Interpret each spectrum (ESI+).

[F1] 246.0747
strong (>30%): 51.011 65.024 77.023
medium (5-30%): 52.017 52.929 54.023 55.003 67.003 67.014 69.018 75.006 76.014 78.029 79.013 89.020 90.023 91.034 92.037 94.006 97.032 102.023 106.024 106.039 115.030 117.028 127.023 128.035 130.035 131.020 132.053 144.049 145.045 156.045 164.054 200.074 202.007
Tentative composition C13H12NO4+. Another ion of the same compound would help confirm this. Retention 0.9 min.
Peak formulas, by exact mass: 65.024 CH5O3+ | 67.003 H3O4+ | 77.023 C2H5O3+ | 128.035 C5H6NO3+ | 156.045 C10H6NO+ loss of C3H6O3

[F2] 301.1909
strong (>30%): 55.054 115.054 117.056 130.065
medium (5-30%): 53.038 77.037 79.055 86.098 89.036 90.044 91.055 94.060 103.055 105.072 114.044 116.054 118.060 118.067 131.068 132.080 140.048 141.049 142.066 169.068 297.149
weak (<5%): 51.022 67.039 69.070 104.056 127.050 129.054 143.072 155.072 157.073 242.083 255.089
Low-mass fragments fit 130.065 C9H8N+, 103.055 C8H7+, 79.055 C6H7+, 55.054 C4H7+. Possible markers: 130.065 (indole methylene). Retention 1.8 min.

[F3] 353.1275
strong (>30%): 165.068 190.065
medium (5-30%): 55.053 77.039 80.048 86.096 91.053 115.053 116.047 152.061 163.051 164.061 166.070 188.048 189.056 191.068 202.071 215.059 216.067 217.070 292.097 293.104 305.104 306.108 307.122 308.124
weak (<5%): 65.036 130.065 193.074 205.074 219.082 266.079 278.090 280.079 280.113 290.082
Mass differences fit C2H4O2 to 293.104. Low-mass fragments fit 86.096 C5H12N+, 77.039 C6H5+, 55.053 C4H7+. Retention 1.8 min.

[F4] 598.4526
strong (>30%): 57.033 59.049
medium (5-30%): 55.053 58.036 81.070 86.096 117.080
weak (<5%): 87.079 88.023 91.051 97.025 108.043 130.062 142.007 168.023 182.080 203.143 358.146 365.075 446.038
Low-mass fragments fit 86.096 C5H12N+, 81.070 C6H9+, 59.049 C3H7O+, 57.033 C3H5O+, 55.053 C4H7+. Retention 2.4 min.

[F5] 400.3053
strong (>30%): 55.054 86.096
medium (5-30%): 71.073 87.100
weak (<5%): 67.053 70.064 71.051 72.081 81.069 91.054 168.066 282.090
Tentative composition C22H42NO5+. Retention 1.6 min.
Peak formulas, by exact mass: 55.054 C4H7+ | 86.096 C5H12N+

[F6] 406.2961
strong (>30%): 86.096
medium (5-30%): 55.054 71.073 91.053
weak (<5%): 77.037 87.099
Tentative formulas, best first: C21H44NO4S+ 0.53; C24H40NO4+ 0.40. If C21H44NO4S+: peaks explained: 91.053 C7H7+, 86.096 C5H12N+, 55.054 C4H7+. Retention 2.1 min.

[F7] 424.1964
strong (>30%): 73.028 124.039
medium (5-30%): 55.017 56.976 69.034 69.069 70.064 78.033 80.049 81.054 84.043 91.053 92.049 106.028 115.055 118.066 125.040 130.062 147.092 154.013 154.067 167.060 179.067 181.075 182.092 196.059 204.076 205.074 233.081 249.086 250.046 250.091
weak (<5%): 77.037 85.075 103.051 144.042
Low-mass fragments fit 115.055 C9H7+, 80.049 C5H6N+, 73.028 C3H5O2+, 70.064 C4H8N+, 69.069 C5H9+, 55.017 C3H3O+. Retention 1.4 min.

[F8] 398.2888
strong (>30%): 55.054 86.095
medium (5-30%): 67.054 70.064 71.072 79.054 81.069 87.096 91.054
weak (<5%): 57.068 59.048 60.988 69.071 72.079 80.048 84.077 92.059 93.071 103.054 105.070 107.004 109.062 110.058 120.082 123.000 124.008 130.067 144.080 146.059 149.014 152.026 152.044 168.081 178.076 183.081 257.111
Tentative composition C22H40NO5+. Retention 1.7 min.
Peak formulas, by exact mass: 55.054 C4H7+ | 67.054 C5H7+ | 69.071 C5H9+ | 70.064 C4H8N+ | 79.054 C6H7+ | 80.048 C5H6N+ | 81.069 C6H9+ | 86.095 C5H12N+ | 91.054 C7H7+ | 144.080 C10H10N+

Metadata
Species: Antarctic bacteria
Instrument: Agilent QTOF
Study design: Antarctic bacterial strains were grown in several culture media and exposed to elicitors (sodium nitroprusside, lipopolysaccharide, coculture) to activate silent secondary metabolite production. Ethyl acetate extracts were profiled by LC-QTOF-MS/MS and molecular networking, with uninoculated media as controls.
Sample: medium: YES
Data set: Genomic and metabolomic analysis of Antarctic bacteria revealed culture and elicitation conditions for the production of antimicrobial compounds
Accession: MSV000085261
